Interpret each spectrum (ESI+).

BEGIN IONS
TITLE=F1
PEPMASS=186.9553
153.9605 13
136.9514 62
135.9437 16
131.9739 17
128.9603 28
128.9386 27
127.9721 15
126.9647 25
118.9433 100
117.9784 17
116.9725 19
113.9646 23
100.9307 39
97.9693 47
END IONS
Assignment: Reads as inorganic or metal-containing ion. Estimated probability 0.80. It comes off at 61 s.

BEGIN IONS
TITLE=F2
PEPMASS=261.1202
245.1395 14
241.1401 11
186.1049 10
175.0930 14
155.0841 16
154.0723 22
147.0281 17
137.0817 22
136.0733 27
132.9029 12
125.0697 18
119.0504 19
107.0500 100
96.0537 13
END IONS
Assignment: Small ions: 107.0500 C7H7O+. It comes off at 75 s.

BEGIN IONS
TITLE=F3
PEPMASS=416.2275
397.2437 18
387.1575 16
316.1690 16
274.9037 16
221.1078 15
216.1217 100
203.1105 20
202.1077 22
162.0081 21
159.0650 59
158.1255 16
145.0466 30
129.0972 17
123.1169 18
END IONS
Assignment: Small ions: 123.1169 C9H15+. It comes off at 172 s.

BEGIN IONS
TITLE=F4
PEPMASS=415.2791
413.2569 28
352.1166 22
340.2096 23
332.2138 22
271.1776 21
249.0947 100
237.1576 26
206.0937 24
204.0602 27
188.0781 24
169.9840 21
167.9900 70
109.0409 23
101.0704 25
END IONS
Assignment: Small ions: 101.0704 C4H9N2O+. It comes off at 209 s.

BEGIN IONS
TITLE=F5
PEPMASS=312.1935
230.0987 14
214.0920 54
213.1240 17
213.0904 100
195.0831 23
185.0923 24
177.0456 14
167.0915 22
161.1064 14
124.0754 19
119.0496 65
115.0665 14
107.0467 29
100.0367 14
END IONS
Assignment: Ion formula probably C20H26NO2+. This scan alone may not settle the call. Some main peaks are unassigned, so the spectrum may be mixed. It comes off at 224 s.

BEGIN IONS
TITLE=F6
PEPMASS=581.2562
581.2587 90 precursor
525.0960 15
482.2521 26
481.2398 100
435.2269 12
434.1828 24
382.1628 23
361.1952 15
334.1716 38
334.1412 15
280.9283 13
257.0722 12
235.1190 13
167.0721 15 C12H9N+•
END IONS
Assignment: Likely formula C28H38N4O8 ([M+Na]+, ion C28H38N4NaO8+). This ion alone may not settle the call. Estimated probability 0.89. It comes off at 225 s.

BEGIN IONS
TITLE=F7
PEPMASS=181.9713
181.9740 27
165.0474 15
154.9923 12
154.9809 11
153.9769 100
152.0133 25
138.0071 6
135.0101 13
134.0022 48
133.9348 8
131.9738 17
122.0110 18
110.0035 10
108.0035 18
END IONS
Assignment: Ion formula C7H4NOS2+; adduct and structure open. Possibly formed in the source. Some main peaks are unassigned, so the spectrum may be mixed. It comes off at 255 s.

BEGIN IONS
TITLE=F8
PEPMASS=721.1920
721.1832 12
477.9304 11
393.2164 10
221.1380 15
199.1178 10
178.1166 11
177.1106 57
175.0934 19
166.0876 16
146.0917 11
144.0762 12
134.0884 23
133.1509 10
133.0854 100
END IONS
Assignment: Small ions: 166.0876 C9H12NO2+, 146.0917 C5H12N3O2+, 144.0762 C5H10N3O2+. It comes off at 268 s.

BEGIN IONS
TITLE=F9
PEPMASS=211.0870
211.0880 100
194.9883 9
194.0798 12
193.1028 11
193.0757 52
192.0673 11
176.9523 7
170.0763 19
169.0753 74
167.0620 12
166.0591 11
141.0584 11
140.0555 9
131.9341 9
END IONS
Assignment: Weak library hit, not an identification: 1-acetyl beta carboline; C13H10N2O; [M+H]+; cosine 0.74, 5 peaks. Candidate ion formulas, none certain: C13H11N2O+ 0.93. Top candidate: [M+H]+ of C13H10N2O. Assuming C13H11N2O+: peaks explained: 193.0757 C13H9N2+, 169.0753 C11H9N2+. It comes off at 272 s.

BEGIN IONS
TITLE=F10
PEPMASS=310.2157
292.2208 10
212.1156 10
211.1556 12
211.1114 45 C15H15O+ (loss of C6H13N)
210.1463 100
209.1689 12
196.0843 12
182.1535 46 C11H20NO+
134.0628 13
133.0641 83 C9H9O+
128.0693 24
111.0422 9
105.0732 7
100.0749 32 C5H10NO+
END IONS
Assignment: Ion formula probably C21H28NO+. Estimated probability 0.60. It comes off at 272 s.

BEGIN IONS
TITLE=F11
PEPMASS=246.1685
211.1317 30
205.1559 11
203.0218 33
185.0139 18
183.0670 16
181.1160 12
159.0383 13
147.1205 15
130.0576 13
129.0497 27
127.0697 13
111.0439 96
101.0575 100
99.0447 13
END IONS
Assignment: Ion formula probably C12H24NO4+. This ion alone may not settle the call. Some main peaks are unassigned, so the spectrum may be mixed. It comes off at 275 s.

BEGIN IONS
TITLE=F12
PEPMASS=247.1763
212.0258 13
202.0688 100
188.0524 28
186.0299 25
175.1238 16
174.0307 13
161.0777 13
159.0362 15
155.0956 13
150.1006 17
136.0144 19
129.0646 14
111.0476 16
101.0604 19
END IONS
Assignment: Ion formula probably C13H24N2NaO+. This ion alone may not settle the call. Some main peaks are unassigned, so the spectrum may be mixed. It comes off at 288 s.

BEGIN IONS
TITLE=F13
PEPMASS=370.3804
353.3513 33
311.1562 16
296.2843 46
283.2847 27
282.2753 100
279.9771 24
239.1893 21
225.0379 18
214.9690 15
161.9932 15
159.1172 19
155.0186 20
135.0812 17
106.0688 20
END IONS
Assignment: Small ions: 159.1172 C12H15+, 135.0812 C9H11O+. It comes off at 304 s.

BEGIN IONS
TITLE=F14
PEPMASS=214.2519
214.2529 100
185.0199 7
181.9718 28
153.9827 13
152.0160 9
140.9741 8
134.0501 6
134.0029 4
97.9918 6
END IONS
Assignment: Ion formula probably C14H32N+. It comes off at 310 s.

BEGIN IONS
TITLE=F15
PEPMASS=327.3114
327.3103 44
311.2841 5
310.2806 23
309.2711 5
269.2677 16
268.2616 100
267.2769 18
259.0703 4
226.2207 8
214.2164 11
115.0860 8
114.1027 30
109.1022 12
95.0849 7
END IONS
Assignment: Small ions: 115.0860 C5H11N2O+, 109.1022 C8H13+. It comes off at 314 s.

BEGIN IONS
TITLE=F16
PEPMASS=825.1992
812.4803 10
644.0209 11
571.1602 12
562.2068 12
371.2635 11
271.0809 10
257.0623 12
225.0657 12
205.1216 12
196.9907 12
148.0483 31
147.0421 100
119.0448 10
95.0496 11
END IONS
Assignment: Ion formula probably C43H37O17+. This ion alone may not settle the call. Some main peaks are unassigned, so the spectrum may be mixed. It comes off at 322 s.

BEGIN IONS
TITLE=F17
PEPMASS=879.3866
689.3038 3
431.1854 7 C27H27O5+
363.1602 3
345.1486 5 C23H21O3+
345.1176 3
327.1407 5 C23H19O2+
325.1986 3
323.1952 3
259.1187 21 C12H19O6+
241.1063 37 C12H17O5+
191.0877 3
173.0776 25
156.0752 6
155.0695 100 C8H11O3+
END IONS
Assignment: [M+H]+ of C40H62O21; best candidate, uncertain: CC(O)CC(=O)OC(C)CC(=O)OC(C)CC(=O)OC(C)CC(=O)OC(C)CC(=O)OC(C)CC(=O)OC(C)CC(=O)OC(C)CC(=O)OC(C)CC(=O)OC(C)CC(=O)O. Estimated probability 0.61. It comes off at 341 s.
Possible structures for C40H62O21 [M+H]+ (probability): CC(O)CC(=O)OC(C)CC(=O)OC(C)CC(=O)OC(C)CC(=O)OC(C)CC(=O)OC(C)CC(=O)OC(C)CC(=O)OC(C)CC(=O)OC(C)CC(=O)OC(C)CC(=O)O, p=0.61; not listed, p=0.39

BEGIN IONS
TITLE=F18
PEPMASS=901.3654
901.3620 100 precursor
626.2490 5
625.2465 10
559.2162 6 C27H36NaO11+
557.2144 11
540.2252 6
539.2169 9
471.1844 10
454.1738 6
453.1673 13
385.1448 7
367.1335 9
195.0643 5
155.0688 11 C6H12NaO3+
END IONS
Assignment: [M+Na]+ of C40H62O21; best candidate, uncertain: CC(O)CC(=O)OC(C)CC(=O)OC(C)CC(=O)OC(C)CC(=O)OC(C)CC(=O)OC(C)CC(=O)OC(C)CC(=O)OC(C)CC(=O)OC(C)CC(=O)OC(C)CC(=O)O. This ion alone may not settle the call. Estimated probability 0.58. It comes off at 342 s.

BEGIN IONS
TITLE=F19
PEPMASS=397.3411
397.3442 47 precursor
354.1725 14
353.1613 18
336.1561 11
318.1463 24
317.1473 14
231.0335 10
163.1499 10
147.1124 39 C6H15N2O2+
135.1182 19 C10H15+
131.0870 20
130.0865 100 C6H12NO2+
129.1029 51 C6H13N2O+
122.1026 11
END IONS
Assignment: Likely formula C23H44N2O3 ([M+H]+, ion C23H45N2O3+). Likely class: Carboxylic acids and derivatives. Estimated probability 0.80. It comes off at 345 s.

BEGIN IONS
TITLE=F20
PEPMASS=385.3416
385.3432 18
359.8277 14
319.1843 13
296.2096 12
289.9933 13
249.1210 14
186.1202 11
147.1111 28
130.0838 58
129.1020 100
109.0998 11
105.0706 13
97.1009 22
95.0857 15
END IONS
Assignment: Likely formula C22H44N2O3 ([M+H]+, ion C22H45N2O3+). Some main peaks are unassigned, so the spectrum may be mixed. It comes off at 345 s.

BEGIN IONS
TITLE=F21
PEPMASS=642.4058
483.3068 40
412.2369 48
394.2310 67
376.2247 78 C20H30N3O4+
325.2072 48 C12H29N4O6+
307.2050 37 C22H27O+
297.2180 62 C16H29N2O3+
256.1916 37 C14H26NO3+
256.1310 36
238.1800 100 C14H24NO2+
232.1689 27 C15H22NO+
231.1720 25 C11H23N2O3+
228.1940 26
159.1124 31 C7H15N2O2+
END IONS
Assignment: Likely formula C31H55N5O9 ([M+H]+, ion C31H56N5O9+). Estimated probability 0.75. It comes off at 354 s.
Possible structures for C31H55N5O9 [M+H]+ (probability): Stephensiolide D, CCCCCCCCCC(=O)NC1C(=O)NC(CO)C(=O)NC(CO)C(=O)NC(C(C)C)C(=O)NC(C(C)CC)C(=O)OC1C, p=0.44; not listed, p=0.56

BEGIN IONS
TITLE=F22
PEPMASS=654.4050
421.2551 23 C19H37N2O8+
420.2478 31
402.2498 33
391.2192 26 C16H31N4O7+
351.2350 32
333.2157 34
313.2646 23 C21H33N2+
282.2068 56 C16H28NO3+
264.1938 100
256.1293 37 C11H18N3O4+
255.2216 21
251.0839 21 C20H11+
222.0902 22
217.1525 50
END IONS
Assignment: Likely formula C32H55N5O9 ([M+H]+, ion C32H56N5O9+). Estimated probability 0.75. It comes off at 357 s.
Possible structures for C32H55N5O9 [M+H]+ (probability): Stephensiolide E, CCCCCCC=CCCCC(=O)NC1C(=O)NC(CO)C(=O)NC(CO)C(=O)NC(C(C)C)C(=O)NC(C(C)C)C(=O)OC1C, p=0.48; not listed, p=0.52

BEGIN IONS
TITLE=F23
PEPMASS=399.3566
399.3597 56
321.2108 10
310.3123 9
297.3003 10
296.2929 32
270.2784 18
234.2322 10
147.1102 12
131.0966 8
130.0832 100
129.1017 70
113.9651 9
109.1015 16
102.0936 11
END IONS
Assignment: Likely formula C23H46N2O3 ([M+H]+, ion C23H47N2O3+). It comes off at 360 s.

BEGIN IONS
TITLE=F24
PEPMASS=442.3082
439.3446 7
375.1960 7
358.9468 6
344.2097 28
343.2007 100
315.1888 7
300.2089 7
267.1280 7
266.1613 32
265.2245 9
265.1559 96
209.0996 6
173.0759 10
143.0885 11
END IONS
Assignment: Ion formula probably C31H40NO+. This scan alone may not settle the call. Some main peaks are unassigned, so the spectrum may be mixed. It comes off at 360 s.

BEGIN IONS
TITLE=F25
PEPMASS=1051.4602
992.4333 6
603.2406 5 C31H39O12+
499.2192 6 C24H35O11+
449.2054 5 C20H33O11+
431.1969 8
345.1485 18 C23H21O3+
327.1425 12 C16H23O7+
259.1170 21 C12H19O6+
242.1092 6
241.1055 60 C12H17O5+
191.0892 7
173.0815 14 C8H13O4+
157.1073 5
155.0689 100
END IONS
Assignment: Likely formula C48H74O25 ([M+H]+, ion C48H75O25+). Estimated probability 0.78. It comes off at 364 s.
Possible structures for C48H74O25 [M+H]+ (probability): CC(O)CC(=O)OC(C)CC(=O)OC(C)CC(=O)OC(C)CC(=O)OC(C)CC(=O)OC(C)CC(=O)OC(C)CC(=O)OC(C)CC(=O)OC(C)CC(=O)OC(C)CC(=O)OC(C)CC(=O)OC(C)CC(=O)O (in silico), p=0.17; not listed, p=0.83

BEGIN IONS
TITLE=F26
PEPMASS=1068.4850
1068.4980 12 precursor
603.2701 9
557.2609 5
535.2322 5
517.2433 8 C28H37O9+
499.2091 6
453.1646 6 C36H21+
431.1951 14 C23H29NO7+•
413.1776 13
345.1516 15
327.1425 16 C16H23O7+
259.1164 20 C12H19O6+
241.1059 67 C12H17O5+
155.0690 100
END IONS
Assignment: Ion formula probably C48H78NO25+. This ion alone may not settle the call. Estimated probability 0.80. It comes off at 364 s.

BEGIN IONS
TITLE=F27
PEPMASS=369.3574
369.3562 76 precursor
353.3312 8
352.3293 42
327.3355 6 C20H43N2O+ (loss of CH2N2)
312.3233 5
311.3126 25
310.3098 100 C20H40NO+ (loss of CH5N3)
309.3210 13
256.2640 10 C16H34NO+
239.2308 4
140.0492 3
137.1300 3
123.1447 4
114.1015 16 C5H12N3+
END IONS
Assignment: Likely formula C21H44N4O ([M+H]+, ion C21H45N4O+). This scan alone may not settle the call. Estimated probability 0.77. It comes off at 365 s.
Possible structures for C21H44N4O [M+H]+ (probability): N-[4-(diaminomethylideneamino)butyl]hexadecanamide, CCCCCCCCCCCCCCCC(=O)NCCCCN=C(N)N, p=0.15; not listed, p=0.85

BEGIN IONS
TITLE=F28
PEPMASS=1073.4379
1073.4469 100 precursor
797.3247 7
643.2582 9
622.0246 7
556.1886 7
498.1648 9
394.2213 7
375.1772 8
374.2142 8
371.1682 8
367.1604 7
327.1594 7
242.1941 10
155.0673 12 C6H12NaO3+
END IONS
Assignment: Likely formula C48H74O25 ([M+Na]+, ion C48H74NaO25+). This ion alone may not settle the call. Estimated probability 0.77. It comes off at 365 s.

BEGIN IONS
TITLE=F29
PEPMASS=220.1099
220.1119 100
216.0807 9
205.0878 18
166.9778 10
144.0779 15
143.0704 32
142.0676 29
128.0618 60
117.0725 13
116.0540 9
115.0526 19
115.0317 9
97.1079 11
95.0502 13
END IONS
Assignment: Ion formula C16H14N+; adduct and structure open. This scan alone may not settle the call. It comes off at 369 s.

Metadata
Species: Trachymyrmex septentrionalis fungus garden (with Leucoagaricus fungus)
MS platform: maXis
This injection: material: fungus garden; latitude and longitude as deposited: 33.01 N, 81.90 W; health: healthy; method: UPLC C18 reversed phase, maXis Q-TOF, ESI positive; setting: Georgia (colony collection site); extract: dichloromethane-methanol 2:1
Data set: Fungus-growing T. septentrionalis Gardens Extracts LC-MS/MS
